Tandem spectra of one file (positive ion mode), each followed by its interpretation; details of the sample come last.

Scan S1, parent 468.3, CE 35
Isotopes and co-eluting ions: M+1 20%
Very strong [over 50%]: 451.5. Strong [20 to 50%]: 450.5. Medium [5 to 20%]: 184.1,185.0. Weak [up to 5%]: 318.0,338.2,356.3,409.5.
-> Tentative composition C22H47NO7P+. Observed at 4795 s.

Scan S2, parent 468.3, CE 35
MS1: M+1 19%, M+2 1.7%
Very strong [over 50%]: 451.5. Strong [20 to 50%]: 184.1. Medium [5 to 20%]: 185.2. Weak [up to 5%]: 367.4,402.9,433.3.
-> Tentative composition C22H47NO7P+. This scan alone may not settle the call. Observed at 4799 s.

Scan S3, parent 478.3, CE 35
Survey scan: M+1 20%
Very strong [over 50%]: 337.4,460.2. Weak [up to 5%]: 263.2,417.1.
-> Tentative composition C23H45NO7P+. This scan alone may not settle the call. Observed at 4825 s.

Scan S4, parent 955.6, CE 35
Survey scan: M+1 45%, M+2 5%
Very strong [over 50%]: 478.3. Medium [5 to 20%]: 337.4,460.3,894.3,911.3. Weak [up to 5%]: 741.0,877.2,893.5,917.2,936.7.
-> Tentative composition C46H89N2O14P2+. This ion alone may not settle the call. Estimated probability 0.52. Observed at 4826 s.

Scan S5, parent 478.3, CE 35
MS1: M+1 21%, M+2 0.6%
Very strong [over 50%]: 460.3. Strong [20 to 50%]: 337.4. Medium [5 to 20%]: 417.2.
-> Tentative composition C23H45NO7P+. This scan alone may not settle the call. Observed at 4827 s.

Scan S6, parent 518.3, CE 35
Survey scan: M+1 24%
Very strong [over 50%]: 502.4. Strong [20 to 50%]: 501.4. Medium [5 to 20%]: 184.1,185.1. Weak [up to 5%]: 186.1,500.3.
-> Tentative composition C26H49NO7P+. Observed at 4829 s.

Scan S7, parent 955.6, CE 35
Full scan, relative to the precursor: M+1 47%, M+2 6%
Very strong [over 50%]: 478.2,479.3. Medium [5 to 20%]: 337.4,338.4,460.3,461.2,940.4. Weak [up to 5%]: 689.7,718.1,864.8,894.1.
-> Tentative composition C46H89N2O14P2+. This ion alone may not settle the call. Observed at 4829 s.

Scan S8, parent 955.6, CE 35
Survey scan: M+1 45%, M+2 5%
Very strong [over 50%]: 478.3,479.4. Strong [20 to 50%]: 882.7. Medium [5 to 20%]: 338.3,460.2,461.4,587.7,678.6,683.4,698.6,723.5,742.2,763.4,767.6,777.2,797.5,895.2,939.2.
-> Tentatively the lipid LPE 18:2 (C23H44NO7P, [2M+H]+). This ion alone may not settle the call. Estimated probability 0.64. Observed at 4830 s.

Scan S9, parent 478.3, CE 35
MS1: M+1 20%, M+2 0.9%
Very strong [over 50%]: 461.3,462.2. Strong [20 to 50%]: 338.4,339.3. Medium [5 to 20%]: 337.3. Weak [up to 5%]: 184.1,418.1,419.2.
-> Tentative composition C23H45NO7P+. This scan alone may not settle the call. Observed at 4830 s.

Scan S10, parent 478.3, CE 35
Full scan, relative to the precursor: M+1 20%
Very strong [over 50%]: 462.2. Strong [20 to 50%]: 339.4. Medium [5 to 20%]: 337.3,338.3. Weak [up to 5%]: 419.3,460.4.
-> Tentative composition C23H45NO7P+. This scan alone may not settle the call. Observed at 4832 s.

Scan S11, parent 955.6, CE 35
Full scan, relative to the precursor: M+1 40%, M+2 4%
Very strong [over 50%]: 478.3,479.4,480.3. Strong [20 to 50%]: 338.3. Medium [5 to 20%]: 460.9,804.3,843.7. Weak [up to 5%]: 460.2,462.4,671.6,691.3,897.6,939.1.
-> Tentatively the lipid LPE 18:2 (C23H44NO7P, [2M+H]+). This ion alone may not settle the call. Estimated probability 0.66. Observed at 4832 s.

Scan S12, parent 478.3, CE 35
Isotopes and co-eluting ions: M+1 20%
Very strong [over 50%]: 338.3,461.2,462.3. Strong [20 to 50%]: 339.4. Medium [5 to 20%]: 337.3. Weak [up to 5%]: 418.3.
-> Tentative composition C23H45NO7P+. This scan alone may not settle the call. Observed at 4833 s.

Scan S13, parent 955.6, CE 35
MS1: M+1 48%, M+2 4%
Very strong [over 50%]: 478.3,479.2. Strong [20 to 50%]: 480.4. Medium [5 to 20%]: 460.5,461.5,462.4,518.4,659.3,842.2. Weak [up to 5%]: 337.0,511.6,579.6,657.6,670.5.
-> Tentatively the lipid LPE 18:2 (C23H44NO7P, [2M+H]+). This ion alone may not settle the call. Estimated probability 0.65. Observed at 4833 s.

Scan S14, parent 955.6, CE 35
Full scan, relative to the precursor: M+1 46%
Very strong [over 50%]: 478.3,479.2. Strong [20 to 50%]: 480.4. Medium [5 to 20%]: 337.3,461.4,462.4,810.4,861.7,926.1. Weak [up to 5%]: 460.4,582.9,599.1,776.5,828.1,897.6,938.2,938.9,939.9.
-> Tentatively the lipid LPE 18:2 (C23H44NO7P, [2M+H]+). This ion alone may not settle the call. Estimated probability 0.66. Observed at 4835 s.

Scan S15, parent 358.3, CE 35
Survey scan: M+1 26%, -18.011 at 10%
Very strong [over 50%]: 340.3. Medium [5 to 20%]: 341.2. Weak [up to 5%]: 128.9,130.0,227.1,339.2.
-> Tentative composition C20H40NO4+. This scan alone may not settle the call. Observed at 4894 s.

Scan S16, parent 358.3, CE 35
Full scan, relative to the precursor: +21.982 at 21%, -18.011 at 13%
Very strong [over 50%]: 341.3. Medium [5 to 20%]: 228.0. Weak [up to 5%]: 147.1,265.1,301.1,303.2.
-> Tentative composition C20H40NO4+. Observed at 4945 s.

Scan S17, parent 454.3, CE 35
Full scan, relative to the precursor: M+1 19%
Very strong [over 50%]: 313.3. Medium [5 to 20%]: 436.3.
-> Tentative composition C21H45NO7P+. This scan alone may not settle the call. Estimated probability 0.88. Observed at 4988 s.

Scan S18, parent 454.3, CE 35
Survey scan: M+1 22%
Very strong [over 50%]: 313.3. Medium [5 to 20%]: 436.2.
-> Tentative composition C21H45NO7P+. This scan alone may not settle the call. Estimated probability 0.88. Observed at 4990 s.

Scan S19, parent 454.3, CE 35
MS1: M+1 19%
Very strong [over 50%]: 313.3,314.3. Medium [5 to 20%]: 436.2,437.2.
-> Tentative composition C21H45NO7P+. Estimated probability 0.57. Observed at 4993 s.

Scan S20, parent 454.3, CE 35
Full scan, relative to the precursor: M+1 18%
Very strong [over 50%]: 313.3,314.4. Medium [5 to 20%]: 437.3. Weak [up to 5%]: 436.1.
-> Tentative composition C21H45NO7P+. This scan alone may not settle the call. Observed at 4995 s.

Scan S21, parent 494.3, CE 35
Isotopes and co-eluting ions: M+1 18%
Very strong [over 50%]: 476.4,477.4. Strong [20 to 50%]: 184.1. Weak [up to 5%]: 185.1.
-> Tentative composition C24H49NO7P+. Observed at 5001 s.

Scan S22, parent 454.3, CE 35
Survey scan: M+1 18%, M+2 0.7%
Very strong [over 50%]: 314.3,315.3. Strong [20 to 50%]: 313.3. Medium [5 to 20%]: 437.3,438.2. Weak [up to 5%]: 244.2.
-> Tentative composition C21H45NO7P+. Observed at 5009 s.

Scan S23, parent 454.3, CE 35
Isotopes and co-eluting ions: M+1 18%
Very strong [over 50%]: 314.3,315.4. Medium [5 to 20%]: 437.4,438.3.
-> Tentative composition C21H45NO7P+. Observed at 5012 s.

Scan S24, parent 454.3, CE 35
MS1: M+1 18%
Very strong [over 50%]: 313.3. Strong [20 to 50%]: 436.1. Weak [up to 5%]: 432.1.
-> Tentative composition C21H45NO7P+. Estimated probability 0.65. Observed at 5042 s.

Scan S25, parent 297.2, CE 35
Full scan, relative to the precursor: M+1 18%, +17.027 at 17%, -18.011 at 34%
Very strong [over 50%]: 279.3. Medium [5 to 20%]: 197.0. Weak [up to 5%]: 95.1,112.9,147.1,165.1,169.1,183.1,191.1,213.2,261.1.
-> Tentative composition C18H33O3+. This scan alone may not settle the call. Observed at 5056 s.

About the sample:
Listed for the study as a whole: food metagenome, blank sample
Acquired on: LTQ-FT (Thermo Fisher Scientific)
Sample: organism: food metagenome; food: Natto
Dataset: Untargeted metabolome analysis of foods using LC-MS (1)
